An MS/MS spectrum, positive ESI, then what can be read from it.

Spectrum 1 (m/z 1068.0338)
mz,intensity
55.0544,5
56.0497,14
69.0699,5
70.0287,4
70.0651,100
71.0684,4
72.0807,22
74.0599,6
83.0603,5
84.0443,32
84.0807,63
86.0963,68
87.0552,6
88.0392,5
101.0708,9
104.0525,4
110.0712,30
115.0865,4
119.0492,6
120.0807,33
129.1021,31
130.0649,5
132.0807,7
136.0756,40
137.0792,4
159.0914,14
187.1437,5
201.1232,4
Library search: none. Formula: undetermined. By mass alone: 159.0914 C10H11N2+, 136.0756 C8H10NO+, 132.0807 C9H10N+, 130.0649 C9H8N+, 110.0712 C5H8N3+, 101.0708 C4H9N2O+, 87.0552 C3H7N2O+, 86.0963 C5H12N+, 84.0807 C5H10N+, 84.0443 C4H6NO+, 74.0599 C3H8NO+, 72.0807 C4H10N+, 70.0651 C4H8N+, 56.0497 C3H6N+, 55.0544 C4H7+. Commonly read as 136.0756 (tyrosine immonium), 110.0712 (histidine immonium), 86.0963 (leucine or isoleucine immonium), though other structures fit. Retention 299 s.

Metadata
Species: Mus musculus
Mass spectrometer: Q Exactive
Study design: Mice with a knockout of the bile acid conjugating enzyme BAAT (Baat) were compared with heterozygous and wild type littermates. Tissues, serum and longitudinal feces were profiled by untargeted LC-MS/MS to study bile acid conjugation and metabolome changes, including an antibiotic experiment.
Sample metadata: material: liver; extract: 70% methanol
Project: BAAT knockout mouse metabolome
Repository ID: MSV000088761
